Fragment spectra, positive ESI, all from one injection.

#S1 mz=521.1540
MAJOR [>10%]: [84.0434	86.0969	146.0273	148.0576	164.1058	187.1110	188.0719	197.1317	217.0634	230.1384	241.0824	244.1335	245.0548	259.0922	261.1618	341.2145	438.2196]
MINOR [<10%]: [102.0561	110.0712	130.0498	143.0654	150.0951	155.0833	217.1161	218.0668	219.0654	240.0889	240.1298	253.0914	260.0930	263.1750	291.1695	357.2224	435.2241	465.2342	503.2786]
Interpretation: Low-mass fragments fit 130.0498 C5H8NO3+, 86.0969 C5H12N+. Retention time: 2.0 min.

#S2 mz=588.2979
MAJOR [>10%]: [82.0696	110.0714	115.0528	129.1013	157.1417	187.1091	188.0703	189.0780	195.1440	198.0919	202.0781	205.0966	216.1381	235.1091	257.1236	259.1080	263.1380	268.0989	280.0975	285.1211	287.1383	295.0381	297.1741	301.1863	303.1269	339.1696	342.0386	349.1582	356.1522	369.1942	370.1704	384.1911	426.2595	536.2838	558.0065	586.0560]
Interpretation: Best ion formula, uncertain: C24H42N7O10+. A better scan would help confirm this. Retention time: 2.0 min.
Peak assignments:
110.0714: C5H8N3+
188.0703: C11H10NO2+
198.0919: C13H12NO+
205.0966: C11H13N2O2+
216.1381: C14H18NO+
235.1091: C15H13N3+•
259.1080: C14H15N2O3+
263.1380: C14H19N2O3+
280.0975: C17H14NO3+
287.1383: C16H19N2O3+
301.1863: C13H25N4O4+
339.1696: C17H25NO6+•
349.1582: C9H25N4O10+
356.1522: C9H22N7O8+
384.1911: C21H26N3O4+

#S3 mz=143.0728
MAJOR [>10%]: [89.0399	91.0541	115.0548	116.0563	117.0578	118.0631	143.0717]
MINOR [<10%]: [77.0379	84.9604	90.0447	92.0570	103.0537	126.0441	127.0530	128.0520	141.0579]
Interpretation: Precursor loses 3 H2O to 89.0399. Low-mass fragments fit 115.0548 C9H7+. Retention time: 2.0 min.

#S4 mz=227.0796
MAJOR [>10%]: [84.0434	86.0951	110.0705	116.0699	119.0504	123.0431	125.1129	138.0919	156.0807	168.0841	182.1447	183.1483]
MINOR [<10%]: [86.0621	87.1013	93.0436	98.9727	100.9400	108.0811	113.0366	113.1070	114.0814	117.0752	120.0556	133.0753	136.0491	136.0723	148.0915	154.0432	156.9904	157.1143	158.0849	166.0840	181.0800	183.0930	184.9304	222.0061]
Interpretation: The ion is C11H12N2NaO2+. Another ion of the same compound would help confirm this. Retention time: 2.0 min.

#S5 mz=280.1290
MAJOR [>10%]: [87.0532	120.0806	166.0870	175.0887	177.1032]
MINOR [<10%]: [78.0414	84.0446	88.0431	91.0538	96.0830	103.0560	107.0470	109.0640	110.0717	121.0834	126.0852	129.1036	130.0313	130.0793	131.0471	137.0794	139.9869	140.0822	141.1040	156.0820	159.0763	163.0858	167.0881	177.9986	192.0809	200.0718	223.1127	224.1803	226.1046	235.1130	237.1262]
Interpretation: Likely formula C13H17N3O4 ([M+H]+, ion C13H18N3O4+). Class: Carboxylic acids and derivatives. Retention time: 2.0 min.
Possible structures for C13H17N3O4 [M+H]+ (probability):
Gly-Gly-Phe, NCC(=O)NCC(=O)NC(Cc1ccccc1)C(=O)O: 0.08
asparaginyl-phenylalanine, NC(=O)CC(N)C(=O)NC(Cc1ccccc1)C(=O)O: 0.04
something else: 0.88
Peak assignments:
84.0446: C4H6NO+
91.0538: C7H7+
110.0717: C5H8N3+
120.0806: C8H10N+
159.0763: C6H11N2O3+
166.0870: C9H12NO2+
177.1032: C10H13N2O+

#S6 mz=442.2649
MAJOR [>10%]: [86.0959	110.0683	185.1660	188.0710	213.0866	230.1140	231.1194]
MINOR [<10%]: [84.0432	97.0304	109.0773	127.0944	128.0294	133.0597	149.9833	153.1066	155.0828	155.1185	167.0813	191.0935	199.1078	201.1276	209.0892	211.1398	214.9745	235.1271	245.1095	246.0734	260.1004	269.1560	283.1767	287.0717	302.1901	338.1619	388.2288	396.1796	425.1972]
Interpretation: Best ion formula, uncertain: C20H36N5O6+. Retention time: 2.0 min.
Peak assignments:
86.0959: C5H12N+
155.1185: C8H15N2O+
167.0813: C8H11N2O2+
188.0710: C11H10NO2+
191.0935: C9H11N4O+
199.1078: C9H15N2O3+
201.1276: C14H17O+
211.1398: C6H19N4O4+
213.0866: C9H13N2O4+
230.1140: C9H16N3O4+
246.0734: C8H12N3O6+
283.1767: C13H23N4O3+

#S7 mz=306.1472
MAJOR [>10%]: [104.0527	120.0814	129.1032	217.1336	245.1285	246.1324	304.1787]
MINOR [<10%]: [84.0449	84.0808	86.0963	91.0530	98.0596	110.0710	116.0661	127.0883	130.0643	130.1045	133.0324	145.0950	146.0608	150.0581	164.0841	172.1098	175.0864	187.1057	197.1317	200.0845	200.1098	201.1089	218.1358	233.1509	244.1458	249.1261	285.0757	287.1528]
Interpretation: Best ion formula, uncertain: C12H24N3O4S+. A better scan would help confirm this. Much of the strong signal is not assigned to this ion. Retention time: 2.0 min.

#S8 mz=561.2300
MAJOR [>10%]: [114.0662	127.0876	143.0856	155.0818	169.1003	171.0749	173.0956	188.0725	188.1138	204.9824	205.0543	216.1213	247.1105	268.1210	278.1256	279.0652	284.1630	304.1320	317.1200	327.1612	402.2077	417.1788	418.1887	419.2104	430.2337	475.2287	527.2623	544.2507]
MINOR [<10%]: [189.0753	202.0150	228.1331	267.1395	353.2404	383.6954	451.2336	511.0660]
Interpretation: [M+NH4]+ of C23H34N3O10P; probably phosphoramidon, CC(C)CC(NP(=O)(O)OC1OC(C)C(O)C(O)C1O)C(=O)NC(Cc1c[nH]c2ccccc12)C(=O)O or a near isomer. A better scan would help confirm this. Retention time: 2.1 min.
Possible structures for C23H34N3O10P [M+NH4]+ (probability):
phosphoramidon, CC(C)CC(NP(=O)(O)OC1OC(C)C(O)C(O)C1O)C(=O)NC(Cc1c[nH]c2ccccc12)C(=O)O: 0.40
something else: 0.60
Peak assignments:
114.0662: C4H8N3O+
143.0856: C11H11+
155.0818: C7H11N2O2+
169.1003: C13H13+
228.1331: C10H18N3O3+
267.1395: C18H19O2+
278.1256: C10H21N3O4P+
327.1612: C16H26NO4P+•
353.2404: C14H33N4O6+
418.1887: C21H29N3O4P+
419.2104: C22H32N2O4P+

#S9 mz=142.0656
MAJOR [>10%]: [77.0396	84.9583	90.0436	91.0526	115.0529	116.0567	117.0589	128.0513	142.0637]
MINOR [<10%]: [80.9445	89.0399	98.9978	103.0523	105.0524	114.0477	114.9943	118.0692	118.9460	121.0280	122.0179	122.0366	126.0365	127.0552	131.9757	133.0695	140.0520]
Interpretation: Best ion formula, uncertain: C10H8N+. A better scan would help confirm this. Retention time: 2.1 min.

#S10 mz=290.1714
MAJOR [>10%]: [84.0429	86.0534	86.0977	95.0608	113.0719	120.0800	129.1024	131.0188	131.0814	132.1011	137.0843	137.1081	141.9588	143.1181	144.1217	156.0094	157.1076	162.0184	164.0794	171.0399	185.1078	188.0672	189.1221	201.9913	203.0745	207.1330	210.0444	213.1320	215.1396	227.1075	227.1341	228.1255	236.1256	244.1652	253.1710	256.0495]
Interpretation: Likely formula C12H23N3O5 ([M+H]+, ion C12H24N3O5+). Retention time: 2.1 min.
Possible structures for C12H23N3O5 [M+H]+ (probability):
Thr-Gly-Ile, CCC(C)C(NC(=O)CNC(=O)C(N)C(C)O)C(=O)O: 0.22
Thr-Gly-Leu, CC(C)CC(NC(=O)CNC(=O)C(N)C(C)O)C(=O)O: 0.07
Gly-Thr-Ile, CCC(C)C(NC(=O)C(NC(=O)CN)C(C)O)C(=O)O: 0.05
Ser-Ala-Ile, CCC(C)C(NC(=O)C(C)NC(=O)C(N)CO)C(=O)O: 0.05
Ala-Ser-Ile, CCC(C)C(NC(=O)C(CO)NC(=O)C(C)N)C(=O)O: 0.05
something else: 0.56
Peak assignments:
95.0608: C5H7N2+
113.0719: C5H9N2O+
120.0800: C8H10N+
129.1024: C6H13N2O+
131.0814: C5H11N2O2+
132.1011: C6H14NO2+
137.0843: C8H11NO+•
137.1081: C8H13N2+
143.1181: C7H15N2O+
188.0672: C6H10N3O4+
207.1330: C8H19N2O4+ (C4H5NO lost)
215.1396: C10H19N2O3+ (C2H5NO2 lost)
244.1652: C11H22N3O3+ (CH2O2 lost)

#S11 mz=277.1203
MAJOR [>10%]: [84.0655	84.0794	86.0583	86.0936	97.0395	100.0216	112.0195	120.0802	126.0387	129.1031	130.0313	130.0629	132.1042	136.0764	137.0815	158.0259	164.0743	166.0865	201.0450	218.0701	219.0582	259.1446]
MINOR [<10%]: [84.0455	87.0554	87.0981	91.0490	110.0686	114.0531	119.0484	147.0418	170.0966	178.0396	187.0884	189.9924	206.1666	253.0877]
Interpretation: Low-mass fragments fit 170.0966 C12H12N+, 136.0764 C8H10NO+, 129.1031 C6H13N2O+, 120.0802 C8H10N+, 97.0395 C4H5N2O+, 87.0554 C3H7N2O+. Commonly read as 136.0764 (tyrosine immonium), 120.0802 (phenylalanine immonium), though other structures fit. Retention time: 2.1 min.

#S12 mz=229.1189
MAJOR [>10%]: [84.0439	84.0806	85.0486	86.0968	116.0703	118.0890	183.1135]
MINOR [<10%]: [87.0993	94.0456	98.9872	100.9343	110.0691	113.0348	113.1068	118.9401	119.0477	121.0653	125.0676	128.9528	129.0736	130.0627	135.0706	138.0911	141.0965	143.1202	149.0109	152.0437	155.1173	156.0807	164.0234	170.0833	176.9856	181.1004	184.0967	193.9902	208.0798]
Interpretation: Likely formula C10H16N2O4 ([M+H]+, ion C10H17N2O4+). Class: Carboxylic acids and derivatives. Retention time: 2.1 min.
Peak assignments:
84.0439: C4H6NO+
84.0806: C5H10N+
86.0968: C5H12N+
113.0348: C4H5N2O2+
113.1068: C6H13N2+
116.0703: C5H10NO2+
138.0911: C8H12NO+ (C2H5NO3 lost)
155.1173: C8H15N2O+ (C2H2O3 lost)
183.1135: C9H15N2O2+ (CH2O2 lost)
184.0967: C9H14NO3+ (CH3NO lost)

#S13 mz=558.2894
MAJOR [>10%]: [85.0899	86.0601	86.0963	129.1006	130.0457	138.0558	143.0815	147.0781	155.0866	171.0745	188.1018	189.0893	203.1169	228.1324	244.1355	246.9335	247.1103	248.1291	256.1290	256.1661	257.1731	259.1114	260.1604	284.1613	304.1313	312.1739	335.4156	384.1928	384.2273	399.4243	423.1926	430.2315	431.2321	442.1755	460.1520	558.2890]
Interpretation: Likely formula C23H39N7O9 ([M+H]+, ion C23H40N7O9+). A better scan would help confirm this. Retention time: 2.1 min.
Peak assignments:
86.0601: C4H8NO+
86.0963: C5H12N+
138.0558: C7H8NO2+
143.0815: C6H11N2O2+
147.0781: C8H9N3+•
171.0745: C5H9N5O2+•
203.1169: C12H15N2O+
228.1324: C8H16N6O2+•
248.1291: C14H18NO3+
256.1661: C12H22N3O3+
304.1313: C16H14N7+
384.1928: C21H26N3O4+
423.1926: C22H25N5O4+•
558.2890: precursor

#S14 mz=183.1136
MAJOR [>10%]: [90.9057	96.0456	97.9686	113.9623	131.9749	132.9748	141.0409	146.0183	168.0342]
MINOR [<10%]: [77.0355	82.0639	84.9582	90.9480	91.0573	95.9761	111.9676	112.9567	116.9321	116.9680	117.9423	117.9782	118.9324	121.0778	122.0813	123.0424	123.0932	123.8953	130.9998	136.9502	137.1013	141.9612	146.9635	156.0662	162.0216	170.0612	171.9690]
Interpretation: Best ion formula, uncertain: C9H15N2O2+. A better scan would help confirm this. Much of the strong signal is not assigned to this ion. Retention time: 2.1 min.

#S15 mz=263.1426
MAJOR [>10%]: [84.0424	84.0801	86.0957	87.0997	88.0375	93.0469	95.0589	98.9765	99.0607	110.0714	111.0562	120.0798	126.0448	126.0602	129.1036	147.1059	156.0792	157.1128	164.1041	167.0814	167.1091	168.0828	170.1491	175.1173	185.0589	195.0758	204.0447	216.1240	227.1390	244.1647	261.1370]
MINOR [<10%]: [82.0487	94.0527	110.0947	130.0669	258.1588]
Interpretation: The ion is C11H23N2O3S+. A better scan would help confirm this. Retention time: 2.2 min.

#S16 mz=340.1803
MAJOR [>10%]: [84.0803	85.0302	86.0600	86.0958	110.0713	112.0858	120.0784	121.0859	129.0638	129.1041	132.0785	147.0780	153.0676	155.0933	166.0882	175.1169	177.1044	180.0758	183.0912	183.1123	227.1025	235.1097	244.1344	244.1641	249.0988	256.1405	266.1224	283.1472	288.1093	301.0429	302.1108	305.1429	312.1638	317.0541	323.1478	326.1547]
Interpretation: Precursor loses H2O + NH3 to 305.1429. Low-mass fragments fit 121.0859 C5H13O3+, 86.0958 C5H12N+, 86.0600 C4H8NO+, 84.0803 C5H10N+. Commonly read as 86.0958 (leucine or isoleucine immonium), 84.0803 (lysine or pipecolate immonium), though other structures fit. Retention time: 2.2 min.

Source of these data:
Sample origin: Cutibacterium acnes
Acquired on: maXis
Time: 72 h anaerobic incubation
Method: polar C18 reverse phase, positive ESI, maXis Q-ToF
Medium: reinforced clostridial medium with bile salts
Strain: Propionibacterium acnes HL036PA1
Material: bacterial culture
Extract: methanol
Data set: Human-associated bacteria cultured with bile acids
